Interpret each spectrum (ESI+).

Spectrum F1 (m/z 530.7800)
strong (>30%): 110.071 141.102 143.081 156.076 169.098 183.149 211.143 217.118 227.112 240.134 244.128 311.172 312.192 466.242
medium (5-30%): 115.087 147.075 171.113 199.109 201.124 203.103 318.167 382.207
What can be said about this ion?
Fragments with one fitting formula: 147.075 C5H11N2O3+, 115.087 C5H11N2O+. No formula scored well. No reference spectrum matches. Eluted at 2.5 min.

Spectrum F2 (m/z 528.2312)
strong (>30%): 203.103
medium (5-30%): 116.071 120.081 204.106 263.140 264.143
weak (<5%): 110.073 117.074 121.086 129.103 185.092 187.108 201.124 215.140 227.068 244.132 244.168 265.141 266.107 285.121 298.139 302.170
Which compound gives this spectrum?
Ion formula probably C22H34N5O10+. This scan alone may not settle the call. Eluted at 2.6 min.
Peak formulas, by exact mass: 263.140 C14H19N2O3+; 203.103 C8H15N2O4+; 129.103 C6H13N2O+; 120.081 C8H10N+; 116.071 C5H10NO2+

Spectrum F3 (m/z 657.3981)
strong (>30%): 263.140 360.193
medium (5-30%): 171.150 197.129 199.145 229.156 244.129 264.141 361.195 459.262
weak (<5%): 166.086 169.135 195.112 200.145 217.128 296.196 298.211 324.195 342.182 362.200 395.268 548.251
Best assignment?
Likely CC(C)C(N)C(=O)NC(C(=O)NC(C(=O)N1CCCC1C(=O)N1CCCC1C(=O)NC(Cc1ccccc1)C(=O)O)C(C)C)C(C)C or a close isomer (C34H52N6O7, [M+H]+). Likely class: Polypeptides. Eluted at 3.9 min.
Ranked candidates for C34H52N6O7 [M+H]+: 0.71 CC(C)C(N)C(=O)NC(C(=O)NC(C(=O)N1CCCC1C(=O)N1CCCC1C(=O)NC(Cc1ccccc1)C(=O)O)C(C)C)C(C)C; 0.29 other
Peak formulas, by exact mass: 263.140 C14H19N2O3+; 244.129 C10H18N3O4+; 229.156 C11H21N2O3+; 199.145 C10H19N2O2+; 197.129 C10H17N2O2+; 171.150 C9H19N2O+

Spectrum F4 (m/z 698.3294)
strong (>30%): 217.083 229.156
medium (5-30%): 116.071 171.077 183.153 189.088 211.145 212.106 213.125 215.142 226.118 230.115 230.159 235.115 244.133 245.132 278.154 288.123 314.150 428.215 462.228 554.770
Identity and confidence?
Fragments with one fitting formula: 116.071 C5H10NO2+. No formula scored well. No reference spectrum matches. Eluted at 3.9 min.

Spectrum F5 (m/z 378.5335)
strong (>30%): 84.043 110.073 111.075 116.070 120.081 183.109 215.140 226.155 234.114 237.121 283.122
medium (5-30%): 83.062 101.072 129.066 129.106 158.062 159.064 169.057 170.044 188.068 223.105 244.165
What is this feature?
Fragments with one fitting formula: 116.070 C5H10NO2+, 101.072 C4H9N2O+, 83.062 C4H7N2+. No formula scored well. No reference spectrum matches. Eluted at 3.1 min.

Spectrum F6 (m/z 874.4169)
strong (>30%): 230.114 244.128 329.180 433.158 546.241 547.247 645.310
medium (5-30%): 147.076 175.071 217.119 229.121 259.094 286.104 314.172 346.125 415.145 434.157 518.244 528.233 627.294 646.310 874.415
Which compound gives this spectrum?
Ion formula probably C36H60N9O16+. Eluted at 2.9 min.
Peak formulas, by exact mass: 874.415 C36H60N9O16+ (precursor); 147.076 C5H11N2O3+

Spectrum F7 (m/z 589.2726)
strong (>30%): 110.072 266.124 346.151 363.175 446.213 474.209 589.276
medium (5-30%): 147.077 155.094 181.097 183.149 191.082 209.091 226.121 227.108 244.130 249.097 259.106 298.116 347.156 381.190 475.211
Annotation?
C26H37N8O8+; most likely C26H36N8O8 as [M+H]+. No structure assigned. Eluted at 2.1 min.
Ranked candidates for C26H36N8O8 [M+H]+: 0.14 NC(=O)CCC(NC(=O)C(Cc1cnc[nH]1)NC(=O)C1CCCN1C(=O)C1CCC(=O)N1)C(=O)N1CCCC1C(=O)O (in silico); 0.86 other
Peak formulas, by exact mass: 589.276 C26H37N8O8+ (precursor); 191.082 C10H11N2O2+; 183.149 C10H19N2O+; 155.094 C6H11N4O+; 147.077 C5H11N2O3+; 110.072 C5H8N3+

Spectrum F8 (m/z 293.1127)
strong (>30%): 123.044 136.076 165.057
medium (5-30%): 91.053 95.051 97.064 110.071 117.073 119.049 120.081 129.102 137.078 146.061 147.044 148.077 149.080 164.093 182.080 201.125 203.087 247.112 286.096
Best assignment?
Ion formula probably C14H17N2O5+. Eluted at 2.0 min.
Peak formulas, by exact mass: 182.080 C9H12NO3+; 149.080 C6H13O4+; 148.077 C9H10NO+; 147.044 C9H7O2+; 146.061 C9H8NO+; 136.076 C8H10NO+; 129.102 C6H13N2O+; 123.044 C7H7O2+; 120.081 C8H10N+; 119.049 C8H7O+; 97.064 C6H9O+; 95.051 C6H7O+; 91.053 C7H7+

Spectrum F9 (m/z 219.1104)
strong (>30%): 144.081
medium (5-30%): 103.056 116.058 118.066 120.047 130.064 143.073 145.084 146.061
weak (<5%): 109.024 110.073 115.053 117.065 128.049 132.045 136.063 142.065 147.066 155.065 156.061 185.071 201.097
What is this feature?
C12H15N2O2+; most likely C12H14N2O2 as [M+H]+. No structure assigned. This scan alone may not settle the call. Eluted at 2.3 min.
Ranked candidates for C12H14N2O2 [M+H]+: 0.10 COC(=O)NCCc1c[nH]c2ccccc12; 0.90 other
Peak formulas, by exact mass: 146.061 C9H8NO+ (C3H7NO lost); 144.081 C10H10N+ (C2H5NO2 lost); 130.064 C9H8N+ (C3H7NO2 lost); 118.066 C8H8N+; 103.056 C8H7+

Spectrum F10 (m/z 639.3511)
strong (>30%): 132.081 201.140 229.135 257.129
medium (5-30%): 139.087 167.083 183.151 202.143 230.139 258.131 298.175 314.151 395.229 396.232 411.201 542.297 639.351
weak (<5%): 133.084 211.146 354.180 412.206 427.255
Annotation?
C33H47N6O7+; most likely C33H46N6O7 as [M+H]+. No structure assigned. Eluted at 3.9 min.
Peak formulas, by exact mass: 639.351 C33H47N6O7+ (precursor); 542.297 C28H40N5O6+ (C5H7NO lost); 257.129 C15H17N2O2+; 229.135 C14H17N2O+; 201.140 C13H17N2+; 183.151 C10H19N2O+; 167.083 C8H11N2O2+; 139.087 C7H11N2O+; 132.081 C9H10N+

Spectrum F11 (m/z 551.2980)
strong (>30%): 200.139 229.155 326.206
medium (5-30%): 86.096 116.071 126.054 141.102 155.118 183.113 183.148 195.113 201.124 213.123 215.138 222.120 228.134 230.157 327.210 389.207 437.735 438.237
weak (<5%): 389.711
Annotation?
Fragments with one fitting formula: 116.071 C5H10NO2+, 86.096 C5H12N+. No formula scored well. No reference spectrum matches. Eluted at 3.6 min.

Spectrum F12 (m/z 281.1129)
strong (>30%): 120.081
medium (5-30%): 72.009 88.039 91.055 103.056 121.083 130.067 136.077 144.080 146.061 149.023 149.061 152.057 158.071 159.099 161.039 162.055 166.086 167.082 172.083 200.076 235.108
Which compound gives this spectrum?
C13H17N2O5+; most likely C13H16N2O5 as [M+H]+. No structure assigned. Likely class: Carboxylic acids and derivatives. Eluted at 1.9 min.
Ranked candidates for C13H16N2O5 [M+H]+: 0.20 H-phe-asp-oh, NC(Cc1ccccc1)C(=O)NC(CC(=O)O)C(=O)O; 0.09 Asp-Phe, NC(CC(=O)O)C(=O)NC(Cc1ccccc1)C(=O)O; 0.07 beta-aspartyl-phenylalanine, NC(CC(=O)NC(Cc1ccccc1)C(=O)O)C(=O)O; 0.03 O=C(O)NCCC(=O)NC(Cc1ccccc1)C(=O)O (in silico); 0.61 other
Peak formulas, by exact mass: 235.108 C12H15N2O3+ (CH2O2 lost); 167.082 C8H11N2O2+; 166.086 C9H12NO2+; 162.055 C9H8NO2+; 149.061 C9H9O2+; 149.023 C8H5O3+; 146.061 C9H8NO+; 144.080 C10H10N+; 136.077 C8H10NO+; 120.081 C8H10N+; 91.055 C7H7+; 88.039 C3H6NO2+; 72.009 C2H2NO2+

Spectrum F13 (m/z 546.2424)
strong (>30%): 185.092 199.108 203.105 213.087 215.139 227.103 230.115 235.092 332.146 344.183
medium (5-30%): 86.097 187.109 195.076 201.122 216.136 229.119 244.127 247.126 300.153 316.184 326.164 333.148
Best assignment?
C22H36N5O11+; most likely C22H35N5O11 as [M+H]+. No structure assigned. This scan alone may not settle the call. Eluted at 2.2 min.
Ranked candidates for C22H35N5O11 [M+H]+: 0.11 CC(C)C(NC(=O)C(CCC(=O)O)NC(=O)C(N)CC(=O)O)C(=O)N1CCCC1C(=O)NC(CO)C(=O)O (in silico); 0.03 CC(C)C(NC(=O)C(CC(=O)O)NC(=O)C(N)CCC(=O)O)C(=O)N1CCCC1C(=O)NC(CO)C(=O)O (in silico); 0.86 other
Peak formulas, by exact mass: 326.164 C10H24N5O7+; 247.126 C10H19N2O5+; 235.092 C8H15N2O6+; 230.115 C9H16N3O4+; 229.119 C10H17N2O4+; 227.103 C10H15N2O4+; 216.136 C9H18N3O3+; 215.139 C10H19N2O3+; 213.087 C9H13N2O4+; 199.108 C9H15N2O3+; 195.076 C9H11N2O3+; 187.109 C8H15N2O3+; 185.092 C8H13N2O3+; 86.097 C5H12N+

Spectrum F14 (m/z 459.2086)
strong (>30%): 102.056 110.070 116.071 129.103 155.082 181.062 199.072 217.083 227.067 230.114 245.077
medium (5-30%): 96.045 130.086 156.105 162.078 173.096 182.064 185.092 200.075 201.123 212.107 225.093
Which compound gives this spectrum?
C19H31N4O9+; most likely C19H30N4O9 as [M+H]+. No structure assigned. This scan alone may not settle the call. Eluted at 2.2 min.
Ranked candidates for C19H30N4O9 [M+H]+: 0.09 CC(C)C(NC(=O)C(CC(=O)O)NC(=O)C(N)CCC(=O)O)C(=O)N1CCCC1C(=O)O (in silico); 0.04 CC(C)C(NC(=O)C(CCC(=O)O)NC(=O)C(N)CC(=O)O)C(=O)N1CCCC1C(=O)O (in silico); 0.87 other
Peak formulas, by exact mass: 245.077 C9H13N2O6+; 230.114 C9H16N3O4+; 227.067 C9H11N2O5+; 225.093 C15H13O2+; 217.083 C8H13N2O5+; 212.107 C14H14NO+; 201.123 C9H17N2O3+; 199.072 C8H11N2O4+; 185.092 C8H13N2O3+; 181.062 C8H9N2O3+; 173.096 C12H13O+; 162.078 C6H12NO4+; 155.082 C7H11N2O2+; 130.086 C6H12NO2+; 129.103 C6H13N2O+; 116.071 C5H10NO2+; 110.070 C5H8N3+; 102.056 C4H8NO2+; 96.045 C5H6NO+

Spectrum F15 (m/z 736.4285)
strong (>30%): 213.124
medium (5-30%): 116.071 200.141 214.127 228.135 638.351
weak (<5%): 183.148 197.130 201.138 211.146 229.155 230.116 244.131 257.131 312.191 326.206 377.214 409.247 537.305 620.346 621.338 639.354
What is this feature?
Fragments with one fitting formula: 116.071 C5H10NO2+. No formula scored well. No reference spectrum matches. Eluted at 3.9 min.

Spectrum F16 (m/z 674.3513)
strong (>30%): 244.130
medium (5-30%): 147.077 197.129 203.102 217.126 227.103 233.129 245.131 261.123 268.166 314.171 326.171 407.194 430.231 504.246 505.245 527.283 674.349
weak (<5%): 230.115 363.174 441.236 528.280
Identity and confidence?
Ion formula probably C32H48N7O9+. Eluted at 3.1 min.
Ranked candidates for C32H47N7O9 [M+H]+: 0.20 CC(N)C(=O)NC(C(=O)N1CCCC1C(=O)NC(Cc1ccc(O)cc1)C(=O)N1CCCC1C(=O)NC(CCC(N)=O)C(=O)O)C(C)C; 0.80 other
Peak formulas, by exact mass: 674.349 C32H48N7O9+ (precursor); 268.166 C13H22N3O3+; 261.123 C14H17N2O3+; 233.129 C13H17N2O2+; 197.129 C10H17N2O2+; 147.077 C5H11N2O3+

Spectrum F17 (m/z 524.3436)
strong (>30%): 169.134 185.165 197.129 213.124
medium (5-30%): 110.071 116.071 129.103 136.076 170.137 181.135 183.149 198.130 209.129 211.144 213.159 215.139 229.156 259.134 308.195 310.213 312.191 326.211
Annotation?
Tentatively CC(C)CC(NC(=O)C(N)C(C)C)C(=O)N1CCCC1C(=O)NC(C(=O)N1CCCC1C(=O)O)C(C)C or a related isomer (C26H45N5O6, [M+H]+). Likely class: Polypeptides. Eluted at 3.5 min.
Ranked candidates for C26H45N5O6 [M+H]+: 0.45 CC(C)CC(NC(=O)C(N)C(C)C)C(=O)N1CCCC1C(=O)NC(C(=O)N1CCCC1C(=O)O)C(C)C; 0.05 CCC(C)C(NC(=O)C(N)C(C)C)C(=O)N1CCCC1C(=O)NC(C(=O)N1CCCC1C(=O)O)C(C)C (in silico); 0.50 other
Peak formulas, by exact mass: 326.211 C16H28N3O4+; 310.213 C16H28N3O3+; 259.134 C16H19O3+; 229.156 C11H21N2O3+; 215.139 C10H19N2O3+; 213.159 C11H21N2O2+; 213.124 C10H17N2O3+; 211.144 C11H19N2O2+; 209.129 C11H17N2O2+; 197.129 C10H17N2O2+; 185.165 C10H21N2O+; 183.149 C10H19N2O+; 181.135 C10H17N2O+; 169.134 C9H17N2O+; 136.076 C8H10NO+; 129.103 C6H13N2O+; 116.071 C5H10NO2+; 110.071 C5H8N3+

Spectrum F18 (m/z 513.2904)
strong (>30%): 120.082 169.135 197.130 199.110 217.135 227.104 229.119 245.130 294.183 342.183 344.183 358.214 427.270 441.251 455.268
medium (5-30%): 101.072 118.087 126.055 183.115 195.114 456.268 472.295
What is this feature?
Fragments with one fitting formula: 118.087 C5H12NO2+, 101.072 C4H9N2O+. No formula scored well. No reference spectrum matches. Eluted at 4.0 min.

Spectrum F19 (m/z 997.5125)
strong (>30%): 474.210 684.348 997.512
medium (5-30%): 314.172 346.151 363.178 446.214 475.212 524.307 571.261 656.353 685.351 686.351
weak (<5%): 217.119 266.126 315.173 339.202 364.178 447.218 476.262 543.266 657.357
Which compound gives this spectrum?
C46H69N12O13+; most likely C46H68N12O13 as [M+H]+. No structure assigned. Eluted at 3.0 min.
Ranked candidates for C46H68N12O13 [M+H]+: 0.08 CC(C)CC(NC(=O)C1CCCN1C(=O)C(CCC(N)=O)NC(=O)C(Cc1cnc[nH]1)NC(=O)C1CCCN1C(=O)C1CCC(=O)N1)C(=O)N1CCCC1C(=O)N1CCCC1C(=O)NC(C(=O)O)C(C)O (in silico); 0.03 CCC(C)C(NC(=O)C1CCCN1C(=O)C(CCC(N)=O)NC(=O)C(Cc1cnc[nH]1)NC(=O)C1CCCN1C(=O)C1CCC(=O)N1)C(=O)N1CCCC1C(=O)N1CCCC1C(=O)NC(C(=O)O)C(C)O (in silico); 0.89 other

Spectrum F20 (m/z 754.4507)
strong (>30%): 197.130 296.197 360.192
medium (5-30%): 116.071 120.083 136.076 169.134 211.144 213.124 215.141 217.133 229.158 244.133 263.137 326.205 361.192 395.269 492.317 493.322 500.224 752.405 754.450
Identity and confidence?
C39H60N7O8+; most likely C39H59N7O8 as [M+H]+. No structure assigned. Likely class: Polypeptides. This scan alone may not settle the call. Eluted at 4.0 min.
Ranked candidates for C39H59N7O8 [M+H]+: 0.10 CC(C)C(N)C(=O)N1CCCC1C(=O)NC(C(=O)NC(C(=O)N1CCCC1C(=O)N1CCCC1C(=O)NC(Cc1ccccc1)C(=O)O)C(C)C)C(C)C (in silico); 0.90 other
Peak formulas, by exact mass: 754.450 C39H60N7O8+ (precursor); 296.197 C15H26N3O3+; 229.158 C16H21O+; 217.133 C13H17N2O+; 213.124 C10H17N2O3+; 211.144 C11H19N2O2+; 197.130 C10H17N2O2+; 169.134 C9H17N2O+; 136.076 C8H10NO+; 120.083 C8H10N+; 116.071 C5H10NO2+

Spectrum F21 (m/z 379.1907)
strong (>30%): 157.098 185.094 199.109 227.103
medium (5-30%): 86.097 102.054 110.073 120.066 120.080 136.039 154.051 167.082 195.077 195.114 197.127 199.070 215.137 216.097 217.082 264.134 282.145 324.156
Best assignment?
Ion formula probably C16H28N4NaO5+. Another ion of the same compound would help confirm this. Eluted at 2.8 min.
Peak formulas, by exact mass: 154.051 C7H8NO3+; 120.080 C8H10N+; 120.066 C4H10NO3+; 102.054 C4H8NO2+; 86.097 C5H12N+

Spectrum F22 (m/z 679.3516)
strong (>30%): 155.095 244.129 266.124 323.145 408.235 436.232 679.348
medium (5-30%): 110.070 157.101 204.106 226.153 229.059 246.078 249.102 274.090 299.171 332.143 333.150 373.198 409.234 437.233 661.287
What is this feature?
Ion formula probably C29H47N10O9+. Eluted at 2.1 min.
Ranked candidates for C29H46N10O9 [M+H]+: 0.38 CC(C)CC(NC(=O)CNC(=O)C(CCC(N)=O)NC(=O)C(N)Cc1cnc[nH]1)C(=O)N1CCCC1C(=O)NC(CCC(N)=O)C(=O)O; 0.62 other
Peak formulas, by exact mass: 679.348 C29H47N10O9+ (precursor); 249.102 C16H13N2O+; 157.101 C12H13+; 110.070 C5H8N3+

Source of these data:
Source given for the study: environmental samples
Acquired on: maXis
Preparation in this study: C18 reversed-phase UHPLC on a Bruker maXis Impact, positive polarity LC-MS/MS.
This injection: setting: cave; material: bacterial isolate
Study: Cave Bacteria Metabolic Profiling
Tags: Cave Bacteria
